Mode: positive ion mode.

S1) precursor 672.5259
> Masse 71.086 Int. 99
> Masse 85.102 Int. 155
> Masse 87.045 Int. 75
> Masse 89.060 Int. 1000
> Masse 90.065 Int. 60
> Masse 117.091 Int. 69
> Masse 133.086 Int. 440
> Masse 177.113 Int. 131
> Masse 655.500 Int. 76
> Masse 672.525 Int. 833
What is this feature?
Tentatively CCCCCCCCCCCCCCOCCOCCOCCOCCOCCOCCOCCOCCOCCOCCO or a related isomer (C34H70O11, [M+NH4]+). Class: Organooxygen compounds. (p = 0.58). Observed at 11.2 min.
Structure candidates for C34H70O11 [M+NH4]+, most likely first: CCCCCCCCCCCCCCOCCOCCOCCOCCOCCOCCOCCOCCOCCOCCO (58%); not listed (42%)

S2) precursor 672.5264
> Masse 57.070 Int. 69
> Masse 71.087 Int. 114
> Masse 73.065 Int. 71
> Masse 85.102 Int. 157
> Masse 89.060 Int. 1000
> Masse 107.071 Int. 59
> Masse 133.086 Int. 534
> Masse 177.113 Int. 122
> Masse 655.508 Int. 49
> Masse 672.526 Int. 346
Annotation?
Tentatively CCCCCCCCCCCCCCOCCOCCOCCOCCOCCOCCOCCOCCOCCOCCO or a related isomer (C34H70O11, [M+NH4]+). Class: Organooxygen compounds. (p = 0.59). Observed at 11.2 min.
Structure candidates for C34H70O11 [M+NH4]+, most likely first: CCCCCCCCCCCCCCOCCOCCOCCOCCOCCOCCOCCOCCOCCOCCO (59%); not listed (41%)

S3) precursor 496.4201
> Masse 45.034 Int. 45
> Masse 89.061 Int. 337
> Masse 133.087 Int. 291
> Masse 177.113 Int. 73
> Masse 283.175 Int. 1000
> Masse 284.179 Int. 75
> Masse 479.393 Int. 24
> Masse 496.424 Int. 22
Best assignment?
Tentative composition C26H58NO7+. (p = 0.67). Observed at 11.1 min.
Structure candidates for C26H54O7 [M+NH4]+, most likely first: 3,6,9,12,15,18-Hexaoxadotriacontan-1-ol, CCCCCCCCCCCCCCOCCOCCOCCOCCOCCOCCO (17%); CCCCCCCCCCCCC(C)OCCOCCOCCOCCOCCOCCO (in silico) (7%); not listed (76%)

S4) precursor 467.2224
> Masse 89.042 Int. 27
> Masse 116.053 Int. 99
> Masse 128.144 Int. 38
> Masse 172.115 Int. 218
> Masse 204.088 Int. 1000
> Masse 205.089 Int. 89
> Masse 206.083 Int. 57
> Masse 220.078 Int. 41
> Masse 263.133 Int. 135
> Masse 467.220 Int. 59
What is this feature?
Unknown. Observed at 11.5 min.

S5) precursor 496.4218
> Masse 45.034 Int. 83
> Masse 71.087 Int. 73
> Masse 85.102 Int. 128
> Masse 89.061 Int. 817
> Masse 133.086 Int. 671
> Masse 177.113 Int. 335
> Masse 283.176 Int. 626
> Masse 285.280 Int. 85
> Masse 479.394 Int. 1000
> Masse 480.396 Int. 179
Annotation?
Tentatively 3,6,9,12,15,18-Hexaoxadotriacontan-1-ol, CCCCCCCCCCCCCCOCCOCCOCCOCCOCCOCCO or a related isomer (C26H54O7, [M+NH4]+). (p = 0.66). Observed at 11.2 min.
Structure candidates for C26H54O7 [M+NH4]+, most likely first: 3,6,9,12,15,18-Hexaoxadotriacontan-1-ol, CCCCCCCCCCCCCCOCCOCCOCCOCCOCCOCCO (66%); not listed (34%)

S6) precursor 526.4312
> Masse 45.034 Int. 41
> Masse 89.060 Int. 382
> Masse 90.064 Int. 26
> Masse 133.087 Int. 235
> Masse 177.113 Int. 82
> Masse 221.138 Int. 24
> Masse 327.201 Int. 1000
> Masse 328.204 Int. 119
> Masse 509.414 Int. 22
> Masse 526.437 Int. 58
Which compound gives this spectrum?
C27H60NO8+; most likely C27H56O8 as [M+NH4]+. No structure assigned. Class: Organooxygen compounds. (p = 0.88). Observed at 10.7 min.
Structure candidates for C27H56O8 [M+NH4]+, most likely first: CCCCCCCCCCCCCOCCOCCOCCOCCOCCOCCOCCO (18%); CCCCCCCCCCCC(C)OCCOCCOCCOCCOCCOCCOCCO (in silico) (6%); not listed (76%)

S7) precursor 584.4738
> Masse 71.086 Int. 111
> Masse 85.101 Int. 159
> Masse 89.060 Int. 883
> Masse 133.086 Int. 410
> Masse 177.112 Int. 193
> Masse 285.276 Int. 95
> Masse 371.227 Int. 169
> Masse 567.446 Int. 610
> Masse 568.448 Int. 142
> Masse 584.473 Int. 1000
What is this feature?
Tentatively CCCCCCCCCCCCCCOCCOCCOCCOCCOCCOCCOCCOCCO or a related isomer (C30H62O9, [M+NH4]+). (p = 0.62). Observed at 11.2 min.
Structure candidates for C30H62O9 [M+NH4]+, most likely first: CCCCCCCCCCCCCCOCCOCCOCCOCCOCCOCCOCCOCCO (62%); not listed (38%)

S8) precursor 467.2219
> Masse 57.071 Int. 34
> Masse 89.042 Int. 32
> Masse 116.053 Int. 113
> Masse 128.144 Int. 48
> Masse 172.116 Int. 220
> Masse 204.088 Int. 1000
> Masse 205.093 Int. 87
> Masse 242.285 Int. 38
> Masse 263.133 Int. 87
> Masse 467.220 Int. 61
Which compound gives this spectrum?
Tentative formulas, best first: C23H35N2O6S+ (90% of fragment height). Observed at 11.4 min.

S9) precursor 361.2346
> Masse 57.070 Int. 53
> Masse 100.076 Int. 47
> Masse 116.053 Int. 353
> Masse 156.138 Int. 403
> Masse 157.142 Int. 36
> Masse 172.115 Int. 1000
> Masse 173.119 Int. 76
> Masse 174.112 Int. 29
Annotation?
Tentative composition C18H37N2OS2+. (p = 0.57). Observed at 11.0 min.
Structure candidates for C18H36N2OS2 [M+H]+, most likely first: CCCCN(CCCC)C(=S)OC(=S)N(CCCC)CCCC (in silico) (14%); not listed (86%)

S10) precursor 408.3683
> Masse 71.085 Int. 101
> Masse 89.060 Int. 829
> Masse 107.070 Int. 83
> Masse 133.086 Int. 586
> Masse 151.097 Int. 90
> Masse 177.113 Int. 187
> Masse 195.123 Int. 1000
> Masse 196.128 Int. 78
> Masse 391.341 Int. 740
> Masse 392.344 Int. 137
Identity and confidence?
Tentatively 2-[2-[2-(2-tetradecoxyethoxy)ethoxy]ethoxy]ethanol, CCCCCCCCCCCCCCOCCOCCOCCOCCO or a related isomer (C22H46O5, [M+NH4]+). Class: Organooxygen compounds. (p = 0.68). Observed at 11.2 min.
Structure candidates for C22H46O5 [M+NH4]+, most likely first: 2-[2-[2-(2-tetradecoxyethoxy)ethoxy]ethoxy]ethanol, CCCCCCCCCCCCCCOCCOCCOCCOCCO (68%); not listed (32%)

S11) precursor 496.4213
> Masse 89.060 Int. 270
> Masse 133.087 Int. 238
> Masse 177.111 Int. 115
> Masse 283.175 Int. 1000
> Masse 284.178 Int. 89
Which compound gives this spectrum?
C26H58NO7+; most likely C26H54O7 as [M+NH4]+. No structure assigned. (p = 0.89). Observed at 11.1 min.
Structure candidates for C26H54O7 [M+NH4]+, most likely first: 3,6,9,12,15,18-Hexaoxadotriacontan-1-ol, CCCCCCCCCCCCCCOCCOCCOCCOCCOCCOCCO (30%); CCCCCCCCCCCCC(C)OCCOCCOCCOCCOCCOCCO (in silico) (7%); not listed (63%)

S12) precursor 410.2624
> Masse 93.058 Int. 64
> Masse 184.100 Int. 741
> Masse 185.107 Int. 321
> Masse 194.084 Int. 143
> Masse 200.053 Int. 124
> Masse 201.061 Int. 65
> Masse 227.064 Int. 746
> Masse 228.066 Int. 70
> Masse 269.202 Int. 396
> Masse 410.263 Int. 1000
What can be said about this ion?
Tentative composition C25H36N3S+. (p = 0.69). Observed at 10.9 min.

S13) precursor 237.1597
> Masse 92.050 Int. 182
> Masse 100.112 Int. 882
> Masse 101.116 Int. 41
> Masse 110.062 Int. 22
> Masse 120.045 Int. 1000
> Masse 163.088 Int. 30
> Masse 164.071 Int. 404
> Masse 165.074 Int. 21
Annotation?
Likely Procaine, CCN(CC)CCOC(=O)c1ccc(N)cc1 (C13H20N2O2, [M+H]+). Class: Benzene and substituted derivatives. (p = 0.89). Observed at 11.1 min.
Structure candidates for C13H20N2O2 [M+H]+, most likely first: Procaine, CCN(CC)CCOC(=O)c1ccc(N)cc1 (89%); Metabutethamine, CC(C)CNCCOC(=O)c1cccc(N)c1 (4%); not listed (7%)

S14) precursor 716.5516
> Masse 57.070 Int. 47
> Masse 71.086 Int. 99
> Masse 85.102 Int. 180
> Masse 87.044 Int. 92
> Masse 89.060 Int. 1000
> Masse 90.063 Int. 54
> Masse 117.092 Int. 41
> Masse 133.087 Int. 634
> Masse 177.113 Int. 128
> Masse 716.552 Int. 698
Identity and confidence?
Tentatively CCCCCCCCCCCCCCOCCOCCOCCOCCOCCOCCOCCOCCOCCOCCOCCO or a related isomer (C36H74O12, [M+NH4]+). Class: Organooxygen compounds. (p = 0.56). Observed at 11.1 min.
Structure candidates for C36H74O12 [M+NH4]+, most likely first: CCCCCCCCCCCCCCOCCOCCOCCOCCOCCOCCOCCOCCOCCOCCOCCO (56%); not listed (44%)

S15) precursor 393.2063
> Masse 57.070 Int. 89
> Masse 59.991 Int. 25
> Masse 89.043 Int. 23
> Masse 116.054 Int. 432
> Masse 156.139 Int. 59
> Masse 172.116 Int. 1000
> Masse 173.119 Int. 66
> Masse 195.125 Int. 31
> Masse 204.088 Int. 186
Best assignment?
C18H37N2OS3+; most likely C18H36N2OS3 as [M+H]+. No structure assigned. (p = 0.75). Observed at 11.4 min.
Structure candidates for C18H36N2OS3 [M+H]+, most likely first: CCCCN(CCCC)C(=O)SSC(=S)N(CCCC)CCCC (in silico) (10%); CCCCN(CCCC)C(=S)S(=O)C(=S)N(CCCC)CCCC (in silico) (5%); not listed (85%)

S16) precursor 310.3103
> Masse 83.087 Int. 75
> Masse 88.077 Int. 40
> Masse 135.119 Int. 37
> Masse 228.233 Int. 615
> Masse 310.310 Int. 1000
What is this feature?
Tentatively N-cyclohexyltetradecanamide, CCCCCCCCCCCCCC(=O)NC1CCCCC1 or a related isomer (C20H39NO, [M+H]+). (p = 0.52). Observed at 11.2 min.
Structure candidates for C20H39NO [M+H]+, most likely first: N-cyclohexyltetradecanamide, CCCCCCCCCCCCCC(=O)NC1CCCCC1 (52%); not listed (48%)

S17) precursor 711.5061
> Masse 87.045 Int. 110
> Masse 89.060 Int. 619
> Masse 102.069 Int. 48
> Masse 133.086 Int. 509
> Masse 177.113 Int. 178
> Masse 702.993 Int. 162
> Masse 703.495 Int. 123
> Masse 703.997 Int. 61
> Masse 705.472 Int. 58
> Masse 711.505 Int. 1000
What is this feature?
Small ions: 133.086 C6H13O3+, 89.060 C4H9O2+, 87.045 C4H7O2+. Tentative formulas, best first: C40H71O10+ (59% of fragment height). Observed at 11.6 min.

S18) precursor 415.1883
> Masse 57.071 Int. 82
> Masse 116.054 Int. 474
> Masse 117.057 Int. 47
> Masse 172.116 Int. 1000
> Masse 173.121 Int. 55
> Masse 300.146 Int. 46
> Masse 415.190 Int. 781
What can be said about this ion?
C18H36N2NaOS3+; most likely C18H36N2OS3 as [M+Na]+. No structure assigned. Another ion of the same compound would help confirm this. (p = 0.70). Observed at 11.3 min.

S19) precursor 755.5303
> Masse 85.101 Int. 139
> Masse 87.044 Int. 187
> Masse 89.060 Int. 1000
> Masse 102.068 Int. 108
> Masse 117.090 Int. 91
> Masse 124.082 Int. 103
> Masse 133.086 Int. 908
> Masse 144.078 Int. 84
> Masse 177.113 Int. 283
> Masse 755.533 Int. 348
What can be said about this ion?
Small ions: 89.060 C4H9O2+, 87.044 C4H7O2+, 85.101 C6H13+. Observed at 11.5 min.

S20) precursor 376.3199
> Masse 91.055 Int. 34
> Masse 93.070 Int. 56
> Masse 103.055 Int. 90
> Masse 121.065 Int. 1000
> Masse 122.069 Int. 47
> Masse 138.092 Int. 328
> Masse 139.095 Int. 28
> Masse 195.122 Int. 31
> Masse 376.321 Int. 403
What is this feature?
[M+H]+ of C24H41NO2; probably N-[2-(4-hydroxyphenyl)ethyl]hexadecanamide, CCCCCCCCCCCCCCCC(=O)NCCc1ccc(O)cc1 or a near isomer. (p = 0.84). Observed at 11.0 min.
Structure candidates for C24H41NO2 [M+H]+, most likely first: N-[2-(4-hydroxyphenyl)ethyl]hexadecanamide, CCCCCCCCCCCCCCCC(=O)NCCc1ccc(O)cc1 (48%); not listed (52%)

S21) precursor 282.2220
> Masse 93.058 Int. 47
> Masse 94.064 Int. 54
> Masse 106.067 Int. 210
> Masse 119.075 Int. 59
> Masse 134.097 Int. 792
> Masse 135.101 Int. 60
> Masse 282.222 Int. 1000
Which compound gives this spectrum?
Tentative composition C20H28N+. This spectrum alone may not be enough to confirm it. (p = 0.78). Observed at 11.1 min.
Structure candidates for C20H27N [M+H]+, most likely first: DBDPA, CC(C)(C)c1ccc(Nc2ccc(C(C)(C)C)cc2)cc1 (24%); N-phenyl-4-(2,4,4-trimethylpentan-2-yl)aniline, CC(C)(C)CC(C)(C)c1ccc(Nc2ccccc2)cc1 (10%); CC(C)(C)c1ccc(CC(C)(C)c2ccc(N)cc2)cc1 (in silico) (3%); not listed (63%)

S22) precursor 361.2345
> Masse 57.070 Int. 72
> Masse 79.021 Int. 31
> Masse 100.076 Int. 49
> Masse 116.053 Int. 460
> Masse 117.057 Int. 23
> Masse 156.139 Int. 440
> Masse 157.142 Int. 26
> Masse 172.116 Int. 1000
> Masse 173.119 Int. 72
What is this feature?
Tentative composition C18H37N2OS2+. (p = 0.57). Observed at 10.9 min.
Structure candidates for C18H36N2OS2 [M+H]+, most likely first: CCCCN(CCCC)C(=S)OC(=S)N(CCCC)CCCC (in silico) (14%); not listed (86%)

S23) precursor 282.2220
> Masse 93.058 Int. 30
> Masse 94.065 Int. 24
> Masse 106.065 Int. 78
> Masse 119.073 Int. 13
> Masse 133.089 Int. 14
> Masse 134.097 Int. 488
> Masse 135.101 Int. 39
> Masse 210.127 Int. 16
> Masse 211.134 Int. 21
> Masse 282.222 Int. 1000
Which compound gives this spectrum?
[M+H]+ of C20H27N; best candidate, uncertain: N-phenyl-4-(2,4,4-trimethylpentan-2-yl)aniline, CC(C)(C)CC(C)(C)c1ccc(Nc2ccccc2)cc1. Class: Benzene and substituted derivatives. (p = 0.57). Observed at 11.1 min.
Structure candidates for C20H27N [M+H]+, most likely first: N-phenyl-4-(2,4,4-trimethylpentan-2-yl)aniline, CC(C)(C)CC(C)(C)c1ccc(Nc2ccccc2)cc1 (57%); DBDPA, CC(C)(C)c1ccc(Nc2ccc(C(C)(C)C)cc2)cc1 (10%); 4-(2-methylheptan-2-yl)-N-phenylaniline, CCCCCC(C)(C)c1ccc(Nc2ccccc2)cc1 (6%); not listed (27%)

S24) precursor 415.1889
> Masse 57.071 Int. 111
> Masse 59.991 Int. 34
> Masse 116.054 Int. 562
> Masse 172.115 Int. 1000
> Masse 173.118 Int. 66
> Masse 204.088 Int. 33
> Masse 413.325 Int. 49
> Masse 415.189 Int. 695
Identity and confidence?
C18H36N2NaOS3+; most likely C18H36N2OS3 as [M+Na]+. No structure assigned. Another ion of the same compound would help confirm this. (p = 0.70). Observed at 11.3 min.

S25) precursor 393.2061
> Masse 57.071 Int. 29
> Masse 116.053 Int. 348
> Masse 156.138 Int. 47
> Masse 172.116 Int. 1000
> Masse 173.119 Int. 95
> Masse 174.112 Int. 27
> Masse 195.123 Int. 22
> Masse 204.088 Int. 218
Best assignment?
C18H37N2OS3+; most likely C18H36N2OS3 as [M+H]+. No structure assigned. (p = 0.75). Observed at 11.3 min.
Structure candidates for C18H36N2OS3 [M+H]+, most likely first: CCCCN(CCCC)C(=O)SSC(=S)N(CCCC)CCCC (in silico) (10%); CCCCN(CCCC)C(=S)S(=O)C(=S)N(CCCC)CCCC (in silico) (5%); not listed (85%)

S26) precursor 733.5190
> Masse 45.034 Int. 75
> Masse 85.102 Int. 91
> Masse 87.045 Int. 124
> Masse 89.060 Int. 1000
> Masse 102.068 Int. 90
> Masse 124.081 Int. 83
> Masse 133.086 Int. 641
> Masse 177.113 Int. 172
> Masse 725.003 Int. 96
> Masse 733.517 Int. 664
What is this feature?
Small ions: 89.060 C4H9O2+, 87.045 C4H7O2+, 85.102 C6H13+, 45.034 C2H5O+. Observed at 11.6 min.

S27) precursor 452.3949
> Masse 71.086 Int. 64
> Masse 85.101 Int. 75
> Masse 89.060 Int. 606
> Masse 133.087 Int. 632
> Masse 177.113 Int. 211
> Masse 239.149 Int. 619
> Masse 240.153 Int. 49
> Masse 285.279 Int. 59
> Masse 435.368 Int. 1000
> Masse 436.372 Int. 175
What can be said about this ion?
Tentatively CCCCCCCCCCCCCCOCCOCCOCCOCCOCCO or a related isomer (C24H50O6, [M+NH4]+). Class: Organooxygen compounds. (p = 0.53). Observed at 11.2 min.
Structure candidates for C24H50O6 [M+NH4]+, most likely first: CCCCCCCCCCCCCCOCCOCCOCCOCCOCCO (53%); not listed (47%)

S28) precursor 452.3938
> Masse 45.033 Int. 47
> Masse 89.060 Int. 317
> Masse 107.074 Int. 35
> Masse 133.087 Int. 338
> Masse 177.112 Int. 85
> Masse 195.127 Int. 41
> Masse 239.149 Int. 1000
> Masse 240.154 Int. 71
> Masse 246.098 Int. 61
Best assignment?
[M+NH4]+ of C24H50O6; probably CCCCCCCCCCCCCCOCCOCCOCCOCCOCCO or a near isomer. (p = 0.73). Observed at 11.1 min.
Structure candidates for C24H50O6 [M+NH4]+, most likely first: CCCCCCCCCCCCCCOCCOCCOCCOCCOCCO (73%); not listed (27%)

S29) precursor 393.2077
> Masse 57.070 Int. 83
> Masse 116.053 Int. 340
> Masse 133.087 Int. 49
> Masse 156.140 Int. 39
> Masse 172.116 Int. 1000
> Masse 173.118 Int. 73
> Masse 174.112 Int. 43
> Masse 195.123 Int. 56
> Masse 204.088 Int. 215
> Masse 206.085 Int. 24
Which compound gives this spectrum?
C18H37N2OS3+; most likely C18H36N2OS3 as [M+H]+. No structure assigned. (p = 0.74). Observed at 11.3 min.
Structure candidates for C18H36N2OS3 [M+H]+, most likely first: CCCCN(CCCC)C(=O)SSC(=S)N(CCCC)CCCC (in silico) (10%); CCCCN(CCCC)C(=S)S(=O)C(=S)N(CCCC)CCCC (in silico) (5%); not listed (85%)

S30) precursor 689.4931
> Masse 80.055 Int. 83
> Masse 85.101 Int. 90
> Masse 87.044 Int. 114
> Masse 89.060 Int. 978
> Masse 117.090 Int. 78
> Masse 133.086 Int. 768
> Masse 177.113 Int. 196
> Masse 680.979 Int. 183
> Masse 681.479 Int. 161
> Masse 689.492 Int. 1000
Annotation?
Small ions: 133.086 C6H13O3+, 89.060 C4H9O2+, 87.044 C4H7O2+, 85.101 C6H13+. Observed at 11.6 min.

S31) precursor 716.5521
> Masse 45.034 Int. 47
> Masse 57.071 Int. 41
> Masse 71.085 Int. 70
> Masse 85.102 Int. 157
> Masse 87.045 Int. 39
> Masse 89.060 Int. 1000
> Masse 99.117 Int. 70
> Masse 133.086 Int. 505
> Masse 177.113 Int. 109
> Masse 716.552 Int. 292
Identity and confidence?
Tentatively CCCCCCCCCCCCCCOCCOCCOCCOCCOCCOCCOCCOCCOCCOCCOCCO or a related isomer (C36H74O12, [M+NH4]+). Class: Organooxygen compounds. (p = 0.56). Observed at 11.1 min.
Structure candidates for C36H74O12 [M+NH4]+, most likely first: CCCCCCCCCCCCCCOCCOCCOCCOCCOCCOCCOCCOCCOCCOCCOCCO (56%); not listed (44%)

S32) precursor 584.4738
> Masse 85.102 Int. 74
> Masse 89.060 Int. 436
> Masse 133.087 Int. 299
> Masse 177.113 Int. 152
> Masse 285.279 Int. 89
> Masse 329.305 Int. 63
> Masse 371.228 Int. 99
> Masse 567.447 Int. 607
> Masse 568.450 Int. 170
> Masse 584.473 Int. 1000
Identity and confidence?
Tentatively CCCCCCCCCCCCCCOCCOCCOCCOCCOCCOCCOCCOCCO or a related isomer (C30H62O9, [M+NH4]+). Class: Organooxygen compounds. (p = 0.51). Observed at 11.2 min.
Structure candidates for C30H62O9 [M+NH4]+, most likely first: CCCCCCCCCCCCCCOCCOCCOCCOCCOCCOCCOCCOCCO (51%); not listed (49%)

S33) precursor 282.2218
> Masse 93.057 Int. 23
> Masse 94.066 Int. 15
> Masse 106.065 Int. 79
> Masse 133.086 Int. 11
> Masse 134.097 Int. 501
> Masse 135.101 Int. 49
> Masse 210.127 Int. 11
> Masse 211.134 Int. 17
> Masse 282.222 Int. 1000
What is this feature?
[M+H]+ of C20H27N; best candidate, uncertain: N-phenyl-4-(2,4,4-trimethylpentan-2-yl)aniline, CC(C)(C)CC(C)(C)c1ccc(Nc2ccccc2)cc1. Class: Benzene and substituted derivatives. (p = 0.57). Observed at 11.1 min.
Structure candidates for C20H27N [M+H]+, most likely first: N-phenyl-4-(2,4,4-trimethylpentan-2-yl)aniline, CC(C)(C)CC(C)(C)c1ccc(Nc2ccccc2)cc1 (57%); DBDPA, CC(C)(C)c1ccc(Nc2ccc(C(C)(C)C)cc2)cc1 (10%); 4-(2-methylheptan-2-yl)-N-phenylaniline, CCCCCC(C)(C)c1ccc(Nc2ccccc2)cc1 (6%); not listed (27%)

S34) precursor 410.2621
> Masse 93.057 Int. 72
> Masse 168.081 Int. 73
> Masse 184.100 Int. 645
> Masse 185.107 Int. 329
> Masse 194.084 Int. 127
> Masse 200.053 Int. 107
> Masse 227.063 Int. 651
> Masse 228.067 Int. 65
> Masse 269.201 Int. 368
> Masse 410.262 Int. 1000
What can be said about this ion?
Tentative composition C25H36N3S+. (p = 0.69). Observed at 10.8 min.

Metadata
Mass spectrometer: ESI-qQTOF Impact II
Extract: ethyl acetate crude extract
Run type: medium control
Medium: A1
Method: positive mode UPLC-MS/MS
Data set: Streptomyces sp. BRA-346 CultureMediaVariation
